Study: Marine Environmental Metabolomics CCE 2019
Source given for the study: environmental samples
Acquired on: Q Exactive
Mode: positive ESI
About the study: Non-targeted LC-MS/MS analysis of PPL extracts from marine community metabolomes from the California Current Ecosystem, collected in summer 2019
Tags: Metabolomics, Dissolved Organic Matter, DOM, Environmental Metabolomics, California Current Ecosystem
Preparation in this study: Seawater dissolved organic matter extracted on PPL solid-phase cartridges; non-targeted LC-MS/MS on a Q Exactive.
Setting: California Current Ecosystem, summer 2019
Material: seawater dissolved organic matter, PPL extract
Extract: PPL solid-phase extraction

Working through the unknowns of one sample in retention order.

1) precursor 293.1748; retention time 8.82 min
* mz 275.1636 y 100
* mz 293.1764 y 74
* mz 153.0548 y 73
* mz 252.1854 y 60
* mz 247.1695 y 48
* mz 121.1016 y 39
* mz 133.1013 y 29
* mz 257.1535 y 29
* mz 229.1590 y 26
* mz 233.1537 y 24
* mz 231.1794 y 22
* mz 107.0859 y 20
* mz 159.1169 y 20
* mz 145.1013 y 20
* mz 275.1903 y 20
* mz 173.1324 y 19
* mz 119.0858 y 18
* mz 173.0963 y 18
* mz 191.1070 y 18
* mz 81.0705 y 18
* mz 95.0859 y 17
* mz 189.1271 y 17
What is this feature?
The ion is C17H25O4+. (p = 1.00).
Peak assignments: 293.1764 = C17H25O4+ precursor | 257.1535 = C17H21O2+ | 247.1695 = C16H23O2+ | 233.1537 = C15H21O2+ | 229.1590 = C16H21O+ | 191.1070 = C12H15O2+ | 189.1271 = C13H17O+ | 173.1324 = C13H17+ | 173.0963 = C12H13O+ | 159.1169 = C12H15+ | 153.0548 = C8H9O3+ | 121.1016 = C9H13+ | 119.0858 = C9H11+ | 107.0859 = C8H11+ | 95.0859 = C7H11+ | 81.0705 = C6H9+

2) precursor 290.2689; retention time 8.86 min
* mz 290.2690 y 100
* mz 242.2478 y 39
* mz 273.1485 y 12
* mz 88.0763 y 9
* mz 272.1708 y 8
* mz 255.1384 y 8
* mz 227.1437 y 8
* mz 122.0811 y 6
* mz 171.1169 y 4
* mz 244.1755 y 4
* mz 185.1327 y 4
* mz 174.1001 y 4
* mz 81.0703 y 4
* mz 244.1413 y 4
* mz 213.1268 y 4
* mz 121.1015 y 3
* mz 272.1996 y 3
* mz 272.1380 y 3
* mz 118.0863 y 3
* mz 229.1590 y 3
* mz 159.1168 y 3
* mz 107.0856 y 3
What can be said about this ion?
Ion formula probably C16H36NO3+. (p = 0.88).
Peak assignments: 290.2690 = C16H36NO3+ precursor | 242.2478 = C15H32NO+ | 122.0811 = C4H12NO3+ | 121.1015 = C9H13+ | 118.0863 = C5H12NO2+ | 107.0856 = C8H11+ | 88.0763 = C4H10NO+ | 81.0703 = C6H9+
Candidates for C16H36NO3 [M]+, with the chance of each: dodecyl-hydroxy-bis(2-hydroxyethyl)azanium, CCCCCCCCCCCC[N+](O)(CCO)CCO, p=19% | CCCCCCCCCCCC[N+](CO)(CO)CCO (in silico), p=3% | none of these, p=78%

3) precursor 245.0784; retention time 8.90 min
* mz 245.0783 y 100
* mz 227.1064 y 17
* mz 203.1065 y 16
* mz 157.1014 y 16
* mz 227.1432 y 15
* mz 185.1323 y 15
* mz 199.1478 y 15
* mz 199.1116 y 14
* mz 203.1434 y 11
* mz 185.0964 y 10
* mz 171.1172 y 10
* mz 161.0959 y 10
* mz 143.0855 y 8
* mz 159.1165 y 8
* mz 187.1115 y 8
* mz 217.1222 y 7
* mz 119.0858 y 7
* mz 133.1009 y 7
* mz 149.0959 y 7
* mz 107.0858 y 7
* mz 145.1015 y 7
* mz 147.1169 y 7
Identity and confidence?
Ion formula probably C12H14NaO4+.

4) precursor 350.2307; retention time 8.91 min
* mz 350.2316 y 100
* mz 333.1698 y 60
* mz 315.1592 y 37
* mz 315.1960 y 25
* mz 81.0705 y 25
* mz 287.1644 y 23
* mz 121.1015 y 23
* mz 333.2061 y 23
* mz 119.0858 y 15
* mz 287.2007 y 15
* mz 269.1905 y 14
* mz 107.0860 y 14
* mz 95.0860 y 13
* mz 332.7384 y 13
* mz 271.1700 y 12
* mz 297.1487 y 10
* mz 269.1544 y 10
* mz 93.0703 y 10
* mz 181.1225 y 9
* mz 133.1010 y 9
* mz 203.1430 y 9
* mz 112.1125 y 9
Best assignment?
Ion formula probably C18H33NNaO4+. This ion alone may not settle the call.

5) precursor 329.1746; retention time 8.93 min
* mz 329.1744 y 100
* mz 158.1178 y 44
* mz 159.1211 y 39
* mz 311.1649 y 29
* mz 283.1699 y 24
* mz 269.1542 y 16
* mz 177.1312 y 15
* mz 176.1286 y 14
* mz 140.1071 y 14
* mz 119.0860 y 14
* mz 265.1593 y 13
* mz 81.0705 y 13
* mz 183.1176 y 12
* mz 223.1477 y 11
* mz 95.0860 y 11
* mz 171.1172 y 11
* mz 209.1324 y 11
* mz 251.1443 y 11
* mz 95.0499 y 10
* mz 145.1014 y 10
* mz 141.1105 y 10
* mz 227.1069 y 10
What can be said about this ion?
The ion is C20H25O4+. This scan alone may not settle the call. (p = 0.97).
Peak assignments: 329.1744 = C20H25O4+ precursor | 311.1649 = C20H23O3+ | 283.1699 = C19H23O2+ | 269.1542 = C18H21O2+ | 265.1593 = C19H21O+ | 251.1443 = C18H19O+ | 227.1069 = C15H15O2+ | 209.1324 = C16H17+ | 183.1176 = C14H15+ | 171.1172 = C13H15+ | 119.0860 = C9H11+ | 95.0860 = C7H11+ | 95.0499 = C6H7O+ | 81.0705 = C6H9+

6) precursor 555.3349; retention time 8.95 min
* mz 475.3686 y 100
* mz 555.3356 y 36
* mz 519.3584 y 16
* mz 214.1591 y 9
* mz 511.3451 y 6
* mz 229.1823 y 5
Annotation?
Tentative formulas, best first: C33H48ClN2O3+ (score 0.11, explains 88%).

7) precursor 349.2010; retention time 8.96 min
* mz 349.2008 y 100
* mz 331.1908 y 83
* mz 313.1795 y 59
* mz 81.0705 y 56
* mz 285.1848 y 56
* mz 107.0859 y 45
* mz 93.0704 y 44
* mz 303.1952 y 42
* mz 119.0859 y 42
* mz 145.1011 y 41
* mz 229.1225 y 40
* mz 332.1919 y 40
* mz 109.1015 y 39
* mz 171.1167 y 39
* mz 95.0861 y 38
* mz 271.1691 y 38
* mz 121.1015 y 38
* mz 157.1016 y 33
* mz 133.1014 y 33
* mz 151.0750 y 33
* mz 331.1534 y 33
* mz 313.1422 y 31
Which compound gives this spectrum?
Ion C20H29O5+, likely [M+H]+ of C20H28O5; structure open. (p = 0.84).
Peak assignments: 349.2008 = C20H29O5+ precursor | 331.1908 = C20H27O4+ | 285.1848 = C19H25O2+ | 229.1225 = C15H17O2+ | 171.1167 = C13H15+ | 151.0750 = C9H11O2+ | 121.1015 = C9H13+ | 119.0859 = C9H11+ | 109.1015 = C8H13+ | 107.0859 = C8H11+ | 95.0861 = C7H11+ | 93.0704 = C7H9+ | 81.0705 = C6H9+

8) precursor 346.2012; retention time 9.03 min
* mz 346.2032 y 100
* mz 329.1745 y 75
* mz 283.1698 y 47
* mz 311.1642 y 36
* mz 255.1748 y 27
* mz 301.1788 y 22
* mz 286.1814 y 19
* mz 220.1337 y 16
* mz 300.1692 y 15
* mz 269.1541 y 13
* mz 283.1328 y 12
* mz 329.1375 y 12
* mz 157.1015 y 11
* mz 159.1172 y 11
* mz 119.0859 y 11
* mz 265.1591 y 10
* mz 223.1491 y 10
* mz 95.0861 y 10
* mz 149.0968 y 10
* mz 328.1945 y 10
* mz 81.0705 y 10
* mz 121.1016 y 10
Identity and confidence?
The ion is C20H28NO4+. (p = 0.99).
Peak assignments: 346.2032 = C20H28NO4+ precursor | 311.1642 = C20H23O3+ | 286.1814 = C18H24NO2+ | 283.1698 = C19H23O2+ | 269.1541 = C18H21O2+ | 265.1591 = C19H21O+ | 255.1748 = C18H23O+ | 223.1491 = C17H19+ | 220.1337 = C13H18NO2+ | 159.1172 = C12H15+ | 149.0968 = C10H13O+ | 121.1016 = C9H13+ | 119.0859 = C9H11+ | 95.0861 = C7H11+ | 81.0705 = C6H9+

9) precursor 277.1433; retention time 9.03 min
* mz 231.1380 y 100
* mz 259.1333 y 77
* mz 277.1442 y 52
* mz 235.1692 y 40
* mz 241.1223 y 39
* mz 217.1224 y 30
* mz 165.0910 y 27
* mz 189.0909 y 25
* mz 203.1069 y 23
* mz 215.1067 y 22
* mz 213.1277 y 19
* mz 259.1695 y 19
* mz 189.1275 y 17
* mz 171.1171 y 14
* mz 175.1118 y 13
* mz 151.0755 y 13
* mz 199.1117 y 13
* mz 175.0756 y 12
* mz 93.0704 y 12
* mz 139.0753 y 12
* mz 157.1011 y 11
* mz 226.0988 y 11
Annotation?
Ion C16H21O4+, likely [M+H]+ of C16H20O4; structure open. (p = 0.81).
Peak assignments: 277.1442 = C16H21O4+ precursor | 259.1333 = C16H19O3+ | 241.1223 = C16H17O2+ | 231.1380 = C15H19O2+ | 226.0988 = C15H14O2+• | 217.1224 = C14H17O2+ | 215.1067 = C14H15O2+ | 213.1277 = C15H17O+ | 203.1069 = C13H15O2+ | 199.1117 = C14H15O+ | 189.1275 = C13H17O+ | 189.0909 = C12H13O2+ | 175.1118 = C12H15O+ | 175.0756 = C11H11O2+ | 171.1171 = C13H15+ | 165.0910 = C10H13O2+ | 151.0755 = C9H11O2+ | 139.0753 = C8H11O2+ | 93.0704 = C7H9+
Candidates, with the chance of each: CC1=C(C)C(=O)C(CCC2(C)CCC(=O)O2)=C(C)C1=O as [M+H]+, p=21% | CC(=CCC1=C(C)C(=O)C(C)=C(C)C1=O)CCC(=O)O as [M+H]+, p=16% | Tocopheronic acid, CC1=C(C)C(=O)C(CCC(C)(O)CCC(=O)O)=C(C)C1=O as [M+H-H2O]+, p=7% | none of these, p=56%

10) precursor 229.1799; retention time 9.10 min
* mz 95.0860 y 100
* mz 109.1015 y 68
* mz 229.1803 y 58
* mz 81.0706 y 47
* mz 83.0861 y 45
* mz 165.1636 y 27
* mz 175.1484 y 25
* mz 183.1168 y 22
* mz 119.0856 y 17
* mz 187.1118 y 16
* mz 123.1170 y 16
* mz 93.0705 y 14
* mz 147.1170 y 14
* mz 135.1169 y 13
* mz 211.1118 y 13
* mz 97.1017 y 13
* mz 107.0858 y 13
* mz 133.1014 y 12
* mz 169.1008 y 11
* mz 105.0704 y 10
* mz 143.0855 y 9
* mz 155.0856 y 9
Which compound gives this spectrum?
Ion C13H25O3+, likely [M+H]+ of C13H24O3; structure open. (p = 0.85).
Peak assignments: 229.1803 = C13H25O3+ precursor | 175.1484 = C13H19+ | 165.1636 = C12H21+ | 147.1170 = C11H15+ | 135.1169 = C10H15+ | 123.1170 = C9H15+ | 119.0856 = C9H11+ | 109.1015 = C8H13+ | 107.0858 = C8H11+ | 105.0704 = C8H9+ | 97.1017 = C7H13+ | 95.0860 = C7H11+ | 93.0705 = C7H9+ | 83.0861 = C6H11+ | 81.0706 = C6H9+
Candidates for C13H24O3 [M+H]+, with the chance of each: 12-keto tridecanoic acid, CC(=O)CCCCCCCCCCC(=O)O, p=15% | none of these, p=85%

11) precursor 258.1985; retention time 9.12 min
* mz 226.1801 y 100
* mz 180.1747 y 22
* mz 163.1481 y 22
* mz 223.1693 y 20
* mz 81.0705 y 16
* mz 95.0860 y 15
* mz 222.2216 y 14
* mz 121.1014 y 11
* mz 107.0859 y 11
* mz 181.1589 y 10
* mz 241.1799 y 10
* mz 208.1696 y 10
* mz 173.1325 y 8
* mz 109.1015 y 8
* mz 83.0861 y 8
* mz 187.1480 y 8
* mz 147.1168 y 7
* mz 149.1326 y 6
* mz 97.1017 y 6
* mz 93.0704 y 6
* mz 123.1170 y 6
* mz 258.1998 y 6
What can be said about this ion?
Losses from the precursor: HCl to 222.2216. Small ions: 173.1325 C13H17+, 149.1326 C11H17+, 123.1170 C9H15+, 121.1014 C9H13+, 109.1015 C8H13+, 107.0859 C8H11+, 97.1017 C7H13+, 95.0860 C7H11+, 93.0704 C7H9+, 83.0861 C6H11+, 81.0705 C6H9+.

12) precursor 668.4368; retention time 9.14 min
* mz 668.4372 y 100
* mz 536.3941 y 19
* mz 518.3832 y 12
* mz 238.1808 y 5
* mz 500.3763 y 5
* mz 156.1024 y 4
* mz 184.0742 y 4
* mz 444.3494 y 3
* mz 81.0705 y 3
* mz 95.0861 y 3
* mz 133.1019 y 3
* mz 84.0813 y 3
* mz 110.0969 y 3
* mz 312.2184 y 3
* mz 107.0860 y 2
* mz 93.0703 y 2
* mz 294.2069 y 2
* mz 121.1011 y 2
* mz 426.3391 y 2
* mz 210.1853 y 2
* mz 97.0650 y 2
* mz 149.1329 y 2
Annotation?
Ion formula probably C36H62NO10+. (p = 0.75).
Peak assignments: 668.4372 = C36H62NO10+ precursor | 500.3763 = C31H50NO4+ | 444.3494 = C28H46NO3+ | 426.3391 = C28H44NO2+ | 312.2184 = C17H30NO4+ | 294.2069 = C17H28NO3+ | 238.1808 = C14H24NO2+ | 210.1853 = C13H24NO+ | 184.0742 = C9H12O4+• | 156.1024 = C8H14NO2+ | 149.1329 = C11H17+ | 121.1011 = C9H13+ | 110.0969 = C7H12N+ | 107.0860 = C8H11+ | 97.0650 = C6H9O+ | 95.0861 = C7H11+ | 93.0703 = C7H9+ | 84.0813 = C5H10N+ | 81.0705 = C6H9+

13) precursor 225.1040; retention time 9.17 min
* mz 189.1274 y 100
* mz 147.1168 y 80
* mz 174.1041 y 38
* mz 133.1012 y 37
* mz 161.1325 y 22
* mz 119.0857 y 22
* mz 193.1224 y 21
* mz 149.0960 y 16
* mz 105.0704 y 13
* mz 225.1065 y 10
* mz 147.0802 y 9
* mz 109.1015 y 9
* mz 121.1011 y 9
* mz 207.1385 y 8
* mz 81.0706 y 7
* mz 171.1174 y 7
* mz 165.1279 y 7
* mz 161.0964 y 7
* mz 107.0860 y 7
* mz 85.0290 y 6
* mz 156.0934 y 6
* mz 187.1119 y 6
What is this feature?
Ion formula probably C13H18ClO+. (p = 0.64).
Peak assignments: 225.1065 = C13H18ClO+ precursor | 189.1274 = C13H17O+ | 171.1174 = C13H15+ | 165.1279 = C11H17O+ | 161.1325 = C12H17+ | 161.0964 = C11H13O+ | 149.0960 = C10H13O+ | 147.1168 = C11H15+ | 147.0802 = C10H11O+ | 121.1011 = C9H13+ | 119.0857 = C9H11+ | 109.1015 = C8H13+ | 107.0860 = C8H11+ | 105.0704 = C8H9+ | 81.0706 = C6H9+

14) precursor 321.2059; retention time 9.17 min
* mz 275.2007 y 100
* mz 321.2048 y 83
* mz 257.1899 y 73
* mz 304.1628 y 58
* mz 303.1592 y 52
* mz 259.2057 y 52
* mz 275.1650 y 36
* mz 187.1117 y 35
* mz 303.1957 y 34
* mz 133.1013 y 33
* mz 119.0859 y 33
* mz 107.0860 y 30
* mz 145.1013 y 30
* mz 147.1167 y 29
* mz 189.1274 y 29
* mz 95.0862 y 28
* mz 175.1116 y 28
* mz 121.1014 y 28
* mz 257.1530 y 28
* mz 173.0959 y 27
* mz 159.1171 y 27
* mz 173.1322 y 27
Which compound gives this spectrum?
Losses from the precursor: H2O to 303.1957, CH2O2 to 275.2007, C2H6O to 275.1650, CH2O2 + H2O to 257.1899. Small ions: 159.1171 C12H15+, 121.1014 C9H13+, 119.0859 C9H11+, 107.0860 C8H11+, 95.0862 C7H11+.

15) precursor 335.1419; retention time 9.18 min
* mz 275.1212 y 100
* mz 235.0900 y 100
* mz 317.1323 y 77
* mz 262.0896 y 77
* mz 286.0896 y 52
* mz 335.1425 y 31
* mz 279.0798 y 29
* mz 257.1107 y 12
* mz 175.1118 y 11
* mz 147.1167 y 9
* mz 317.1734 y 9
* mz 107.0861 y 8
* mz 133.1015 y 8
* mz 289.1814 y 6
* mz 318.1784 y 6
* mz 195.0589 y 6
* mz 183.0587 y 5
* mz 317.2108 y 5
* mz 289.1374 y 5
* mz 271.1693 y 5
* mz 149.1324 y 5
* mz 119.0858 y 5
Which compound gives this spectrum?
Losses from the precursor: H2O to 317.1323, C4H8 to 279.0798, C2H4O2 to 275.1212. Tentative formulas, best first: C17H23N2O3S+ (score 0.84, explains 80%). Top candidate: [M+H]+ of C17H22N2O3S. Assuming C17H23N2O3S+: assigned ions: 317.1323 C17H21N2O2S+, 289.1374 C16H21N2OS+, 286.0896 C16H16NO2S+, 279.0798 C13H15N2O3S+, 275.1212 C15H19N2OS+, 262.0896 C14H16NO2S+, 257.1107 C15H17N2S+, 235.0900 C12H15N2OS+, 195.0589 C9H11N2OS+, 183.0587 C8H11N2OS+, 175.1118 C12H15O+, 149.1324 C11H17+, 147.1167 C11H15+, 119.0858 C9H11+, 107.0861 C8H11+.

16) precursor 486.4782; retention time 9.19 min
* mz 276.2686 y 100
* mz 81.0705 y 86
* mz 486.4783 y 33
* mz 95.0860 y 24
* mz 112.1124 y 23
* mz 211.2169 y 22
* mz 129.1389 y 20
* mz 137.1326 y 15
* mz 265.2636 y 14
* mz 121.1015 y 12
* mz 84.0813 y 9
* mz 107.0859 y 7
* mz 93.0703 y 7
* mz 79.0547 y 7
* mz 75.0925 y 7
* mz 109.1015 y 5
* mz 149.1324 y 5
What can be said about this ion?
Ion C32H60N3+, likely [M+H]+ of C32H59N3; structure open. (p = 0.78).
Peak assignments: 486.4783 = C32H60N3+ precursor | 276.2686 = C19H34N+ | 211.2169 = C13H27N2+ | 149.1324 = C11H17+ | 137.1326 = C10H17+ | 129.1389 = C7H17N2+ | 121.1015 = C9H13+ | 112.1124 = C7H14N+ | 109.1015 = C8H13+ | 107.0859 = C8H11+ | 95.0860 = C7H11+ | 93.0703 = C7H9+ | 84.0813 = C5H10N+ | 81.0705 = C6H9+ | 79.0547 = C6H7+ | 75.0925 = C3H11N2+
Candidates for C32H59N3 [M+H]+, with the chance of each: CC(C)=CCCC(C)=CCCC(C)=CCNCCCCNCCCNCC=C(C)CCC=C(C)C (in silico), p=7% | CC(C)=CCCC(C)=CCCC(C)=CCNCCCCN(CC=C(C)CCC=C(C)C)CCCN (in silico), p=3% | none of these, p=90%

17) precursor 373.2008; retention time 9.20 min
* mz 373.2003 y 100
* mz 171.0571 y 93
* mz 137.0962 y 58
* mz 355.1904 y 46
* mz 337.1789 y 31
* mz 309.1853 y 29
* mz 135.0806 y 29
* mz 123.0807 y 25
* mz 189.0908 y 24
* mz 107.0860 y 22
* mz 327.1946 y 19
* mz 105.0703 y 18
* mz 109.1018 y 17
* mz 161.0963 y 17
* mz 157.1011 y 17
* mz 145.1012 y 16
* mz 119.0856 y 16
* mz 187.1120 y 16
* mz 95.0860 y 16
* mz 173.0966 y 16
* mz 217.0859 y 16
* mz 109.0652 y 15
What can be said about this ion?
The ion is C22H29O5+. (p = 1.00).
Peak assignments: 373.2003 = C22H29O5+ precursor | 355.1904 = C22H27O4+ | 309.1853 = C21H25O2+ | 217.0859 = C13H13O3+ | 189.0908 = C12H13O2+ | 187.1120 = C13H15O+ | 173.0966 = C12H13O+ | 161.0963 = C11H13O+ | 137.0962 = C9H13O+ | 135.0806 = C9H11O+ | 123.0807 = C8H11O+ | 119.0856 = C9H11+ | 109.1018 = C8H13+ | 109.0652 = C7H9O+ | 107.0860 = C8H11+ | 105.0703 = C8H9+ | 95.0860 = C7H11+

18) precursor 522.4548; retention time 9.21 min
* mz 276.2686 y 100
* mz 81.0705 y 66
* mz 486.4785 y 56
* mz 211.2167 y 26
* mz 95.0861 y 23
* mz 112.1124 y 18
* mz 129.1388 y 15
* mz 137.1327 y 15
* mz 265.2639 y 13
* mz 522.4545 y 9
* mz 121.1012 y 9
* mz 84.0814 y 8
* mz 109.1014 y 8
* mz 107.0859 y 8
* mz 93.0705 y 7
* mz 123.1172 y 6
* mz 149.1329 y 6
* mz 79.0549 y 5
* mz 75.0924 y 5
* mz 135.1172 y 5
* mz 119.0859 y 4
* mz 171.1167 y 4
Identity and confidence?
Losses from the precursor: HCl to 486.4785. Small ions: 149.1329 C11H17+, 137.1327 C10H17+, 129.1388 C7H17N2+, 123.1172 C9H15+, 121.1012 C9H13+, 112.1124 C7H14N+, 109.1014 C8H13+, 107.0859 C8H11+, 95.0861 C7H11+, 93.0705 C7H9+, 84.0814 C5H10N+, 81.0705 C6H9+, 79.0549 C6H7+, 75.0924 C3H11N2+.

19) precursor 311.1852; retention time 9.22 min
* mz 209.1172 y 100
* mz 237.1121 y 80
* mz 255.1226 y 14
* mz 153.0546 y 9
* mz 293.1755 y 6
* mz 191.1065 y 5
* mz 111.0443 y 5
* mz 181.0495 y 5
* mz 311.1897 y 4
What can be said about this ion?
Ion C17H27O5+, likely [M+H]+ of C17H26O5; structure open. (p = 0.83).
Peak assignments: 311.1897 = C17H27O5+ precursor | 293.1755 = C17H25O4+ | 255.1226 = C13H19O5+ | 237.1121 = C13H17O4+ | 209.1172 = C12H17O3+ | 191.1065 = C12H15O2+ | 181.0495 = C9H9O4+ | 153.0546 = C8H9O3+ | 111.0443 = C6H7O2+

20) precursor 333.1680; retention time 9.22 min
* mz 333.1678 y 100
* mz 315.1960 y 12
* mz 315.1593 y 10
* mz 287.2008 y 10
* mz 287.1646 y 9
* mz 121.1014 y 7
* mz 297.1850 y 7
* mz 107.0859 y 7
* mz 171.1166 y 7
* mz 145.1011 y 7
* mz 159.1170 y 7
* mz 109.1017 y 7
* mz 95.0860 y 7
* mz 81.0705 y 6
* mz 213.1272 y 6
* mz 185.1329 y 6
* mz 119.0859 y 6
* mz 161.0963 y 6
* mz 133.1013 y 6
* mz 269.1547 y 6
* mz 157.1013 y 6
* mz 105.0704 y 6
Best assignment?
Ion C17H26NaO5+, likely [M+Na]+ of C17H26O5; structure open. This ion alone may not settle the call. (p = 0.75).
Peak assignments: 333.1678 = C17H26NaO5+ precursor | 213.1272 = C15H17O+ | 185.1329 = C14H17+ | 171.1166 = C13H15+ | 161.0963 = C11H13O+ | 159.1170 = C12H15+ | 121.1014 = C9H13+ | 119.0859 = C9H11+ | 109.1017 = C8H13+ | 107.0859 = C8H11+ | 105.0704 = C8H9+ | 95.0860 = C7H11+ | 81.0705 = C6H9+

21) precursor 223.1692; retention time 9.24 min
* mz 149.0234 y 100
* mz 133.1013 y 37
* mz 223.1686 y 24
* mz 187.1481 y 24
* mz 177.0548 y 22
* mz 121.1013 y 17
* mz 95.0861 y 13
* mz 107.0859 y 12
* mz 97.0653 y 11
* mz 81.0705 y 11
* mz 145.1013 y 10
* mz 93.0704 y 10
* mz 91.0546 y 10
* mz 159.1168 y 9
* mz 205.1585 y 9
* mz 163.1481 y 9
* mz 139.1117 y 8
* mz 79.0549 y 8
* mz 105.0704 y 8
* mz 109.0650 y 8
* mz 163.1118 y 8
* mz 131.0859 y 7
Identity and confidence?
The ion is C14H23O2+. (p = 0.96).
Peak assignments: 223.1686 = C14H23O2+ precursor | 205.1585 = C14H21O+ | 187.1481 = C14H19+ | 163.1481 = C12H19+ | 163.1118 = C11H15O+ | 159.1168 = C12H15+ | 139.1117 = C9H15O+ | 121.1013 = C9H13+ | 109.0650 = C7H9O+ | 107.0859 = C8H11+ | 105.0704 = C8H9+ | 97.0653 = C6H9O+ | 95.0861 = C7H11+ | 93.0704 = C7H9+ | 91.0546 = C7H7+ | 81.0705 = C6H9+ | 79.0549 = C6H7+

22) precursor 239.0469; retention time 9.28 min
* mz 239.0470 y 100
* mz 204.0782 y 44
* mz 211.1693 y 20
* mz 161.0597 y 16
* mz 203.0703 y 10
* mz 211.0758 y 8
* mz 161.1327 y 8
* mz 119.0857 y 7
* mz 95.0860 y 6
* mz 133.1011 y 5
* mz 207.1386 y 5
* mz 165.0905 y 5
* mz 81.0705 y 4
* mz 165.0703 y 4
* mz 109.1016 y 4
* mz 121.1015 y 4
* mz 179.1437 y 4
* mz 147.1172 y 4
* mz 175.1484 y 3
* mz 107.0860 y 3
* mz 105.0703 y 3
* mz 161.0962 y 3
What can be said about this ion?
Losses from the precursor: HCl to 203.0703. Small ions: 119.0857 C9H11+, 107.0860 C8H11+, 105.0703 C8H9+, 95.0860 C7H11+, 81.0705 C6H9+.
